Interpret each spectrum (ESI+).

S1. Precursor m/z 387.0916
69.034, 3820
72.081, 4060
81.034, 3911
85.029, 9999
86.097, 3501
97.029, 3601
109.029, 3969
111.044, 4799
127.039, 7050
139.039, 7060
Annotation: Small ions: 139.039 C7H7O3+, 127.039 C6H7O3+, 111.044 C6H7O2+, 109.029 C6H5O2+, 85.029 C4H5O2+. Formula: undetermined. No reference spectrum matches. Energy setting: 27.5.

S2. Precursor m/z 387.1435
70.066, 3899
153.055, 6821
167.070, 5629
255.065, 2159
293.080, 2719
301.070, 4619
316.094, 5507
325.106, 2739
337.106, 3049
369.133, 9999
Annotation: Neutral losses: H2O to 369.133. Small ions: 167.070 C9H11O3+, 153.055 C8H9O3+. Formula: undetermined. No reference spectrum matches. Energy setting: 27.5.

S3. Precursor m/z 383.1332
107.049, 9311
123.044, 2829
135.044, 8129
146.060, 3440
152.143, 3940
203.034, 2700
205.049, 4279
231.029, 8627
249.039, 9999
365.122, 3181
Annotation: Neutral losses: H2O to 365.122. Peaks explained: 249.039 C12H9O6+, 107.049 C7H7O+. Tentative composition C18H23O9+. Energy setting: 27.5.

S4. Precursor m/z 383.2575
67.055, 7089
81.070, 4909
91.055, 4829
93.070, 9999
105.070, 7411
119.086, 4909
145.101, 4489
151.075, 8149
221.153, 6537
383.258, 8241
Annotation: C25H35O3+; most likely C25H34O3 as [M+H]+. No structure assigned. Likely class: Prenol lipids. Energy setting: 27.5.
Chance of each structure for C25H34O3 [M+H]+: 5,6-epoxy-3-hydroxy-5,6-dihydro-12'-apo-beta-caroten-12'-al, CC(C=O)=CC=CC=C(C)C=CC=C(C)C=CC12OC1(C)CC(O)CC2(C)C 25% | CC(C=O)=CC=CC=C(C)C=CC=C(C)C=C=C1C(C)(C)CC(O)CC1(C)O 4% | CC(C=CC=C(C)C=CC1=C(C)C(=O)C(O)CC1(C)C)=CC=CC=C(C)CO (in silico) 3% | not listed 68%

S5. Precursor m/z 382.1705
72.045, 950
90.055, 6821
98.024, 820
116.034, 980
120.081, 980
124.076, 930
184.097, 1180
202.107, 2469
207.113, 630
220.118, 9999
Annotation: Neutral losses: C6H10O5 to 220.118, C6H12O6 to 202.107. [M+H]+ of C15H27NO10; a weak lead is CC(C)(COC1OC(CO)C(O)C(O)C1O)C(O)C(=O)NCCC(=O)O or something close to it. Likely class: Fatty Acyls. Energy setting: 27.5.
Chance of each structure for C15H27NO10 [M+H]+: CC(C)(COC1OC(CO)C(O)C(O)C1O)C(O)C(=O)NCCC(=O)O 23% | not listed 77%

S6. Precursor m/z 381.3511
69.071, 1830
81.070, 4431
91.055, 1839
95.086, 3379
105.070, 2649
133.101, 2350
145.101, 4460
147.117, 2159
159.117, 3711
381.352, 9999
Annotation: C28H45+; most likely C28H48O2 as [M+H-2H2O]+. No structure assigned. Likely class: Steroids and steroid derivatives. Energy setting: 27.5.
Chance of each structure for C28H48O2 [M+H-2H2O]+: CC(C)C(C)CCC(C)C1CCC2C3C(O)C=C4CC(O)CCC4(C)C3CCC12C 10% | not listed 90%

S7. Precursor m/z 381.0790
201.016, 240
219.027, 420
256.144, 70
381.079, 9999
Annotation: Neutral losses: C6H10O5 to 219.027, C6H12O6 to 201.016. Tentative composition C15H18NaO10+. Energy setting: 27.5.

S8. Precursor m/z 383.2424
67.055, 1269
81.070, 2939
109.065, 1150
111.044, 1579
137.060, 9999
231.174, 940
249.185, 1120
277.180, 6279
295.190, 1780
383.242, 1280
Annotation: Fragment formulas: 277.180 C17H25O3+, 137.060 C8H9O2+. C21H35O6+; most likely C21H34O6 as [M+H]+. No structure assigned. Energy setting: 27.5.

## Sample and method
Species named by the depositors: Cyperus rotundus
Mass spectrometer: Q Exactive
Title: Reference metabolome of Cyperus rotundus, several tissues, redundant spectra removed
